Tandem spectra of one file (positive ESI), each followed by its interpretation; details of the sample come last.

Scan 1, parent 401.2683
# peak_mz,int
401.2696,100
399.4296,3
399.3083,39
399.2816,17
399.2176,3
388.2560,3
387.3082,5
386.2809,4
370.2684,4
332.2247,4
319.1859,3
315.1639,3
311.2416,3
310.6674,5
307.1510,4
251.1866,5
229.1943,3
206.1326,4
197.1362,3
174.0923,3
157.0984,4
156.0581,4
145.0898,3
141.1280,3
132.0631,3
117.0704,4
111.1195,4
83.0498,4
Best ion formula, uncertain: C23H38NaO4+. This scan alone may not settle the call. RT 9.1 min.

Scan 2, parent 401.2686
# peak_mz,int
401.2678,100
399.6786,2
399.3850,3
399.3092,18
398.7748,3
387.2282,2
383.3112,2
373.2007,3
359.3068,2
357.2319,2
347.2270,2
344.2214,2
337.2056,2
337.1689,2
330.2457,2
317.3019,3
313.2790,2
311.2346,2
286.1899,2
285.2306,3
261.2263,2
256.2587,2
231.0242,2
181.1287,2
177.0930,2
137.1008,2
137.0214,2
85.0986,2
Best ion formula, uncertain: C23H38NaO4+. This scan alone may not settle the call. RT 9.1 min.

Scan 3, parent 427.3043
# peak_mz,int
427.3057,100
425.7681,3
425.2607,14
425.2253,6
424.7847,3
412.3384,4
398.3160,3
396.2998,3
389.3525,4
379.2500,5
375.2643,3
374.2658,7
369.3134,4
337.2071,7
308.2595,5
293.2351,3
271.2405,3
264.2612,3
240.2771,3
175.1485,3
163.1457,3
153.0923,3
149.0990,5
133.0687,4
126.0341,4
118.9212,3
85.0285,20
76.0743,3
Small ions: 85.0285 C4H5O2+, 76.0743 C3H10NO+. RT 9.1 min.

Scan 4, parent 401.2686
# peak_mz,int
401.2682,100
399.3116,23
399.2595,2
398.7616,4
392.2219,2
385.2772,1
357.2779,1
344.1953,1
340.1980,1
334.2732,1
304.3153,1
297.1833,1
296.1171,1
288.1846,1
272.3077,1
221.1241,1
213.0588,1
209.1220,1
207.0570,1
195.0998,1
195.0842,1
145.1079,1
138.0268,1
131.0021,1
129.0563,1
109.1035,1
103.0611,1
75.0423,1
Best ion formula, uncertain: C23H38NaO4+. This scan alone may not settle the call. RT 9.1 min.

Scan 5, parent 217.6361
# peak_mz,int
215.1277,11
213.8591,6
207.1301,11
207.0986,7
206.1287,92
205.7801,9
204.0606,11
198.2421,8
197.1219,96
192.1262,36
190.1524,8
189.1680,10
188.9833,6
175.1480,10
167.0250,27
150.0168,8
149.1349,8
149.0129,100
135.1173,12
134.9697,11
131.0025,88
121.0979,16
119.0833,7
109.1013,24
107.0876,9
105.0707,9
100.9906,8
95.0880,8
Unknown. RT 9.1 min.

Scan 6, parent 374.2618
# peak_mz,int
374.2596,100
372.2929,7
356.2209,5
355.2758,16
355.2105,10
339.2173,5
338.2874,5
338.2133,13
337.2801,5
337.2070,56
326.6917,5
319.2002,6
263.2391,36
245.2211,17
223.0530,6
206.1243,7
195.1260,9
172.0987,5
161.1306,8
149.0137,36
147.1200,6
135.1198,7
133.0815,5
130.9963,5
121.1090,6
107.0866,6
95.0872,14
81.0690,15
Small ions: 107.0866 C8H11+, 95.0872 C7H11+. RT 9.1 min.

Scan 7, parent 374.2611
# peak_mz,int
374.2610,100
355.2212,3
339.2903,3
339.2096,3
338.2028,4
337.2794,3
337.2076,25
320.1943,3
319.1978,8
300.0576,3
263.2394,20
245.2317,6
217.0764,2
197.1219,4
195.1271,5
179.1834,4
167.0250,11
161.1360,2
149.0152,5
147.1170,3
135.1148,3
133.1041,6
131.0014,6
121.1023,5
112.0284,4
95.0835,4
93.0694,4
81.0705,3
Small ions: 147.1170 C11H15+, 121.1023 C9H13+, 81.0705 C6H9+. RT 9.2 min.

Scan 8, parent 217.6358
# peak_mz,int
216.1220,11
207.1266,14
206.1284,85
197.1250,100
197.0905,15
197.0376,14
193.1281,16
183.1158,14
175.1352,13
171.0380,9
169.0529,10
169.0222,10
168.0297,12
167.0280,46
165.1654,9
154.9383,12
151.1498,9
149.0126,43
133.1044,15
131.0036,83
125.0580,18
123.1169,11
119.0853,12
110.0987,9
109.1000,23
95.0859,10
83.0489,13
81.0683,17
Unknown. RT 9.2 min.

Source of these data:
Organism: Mus musculus
Mass spectrometer: maXis
Preparation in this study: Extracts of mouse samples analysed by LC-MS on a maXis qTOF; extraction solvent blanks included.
Sample metadata: model: MUP-uPA; genotype: Cd8a knockout
Dataset: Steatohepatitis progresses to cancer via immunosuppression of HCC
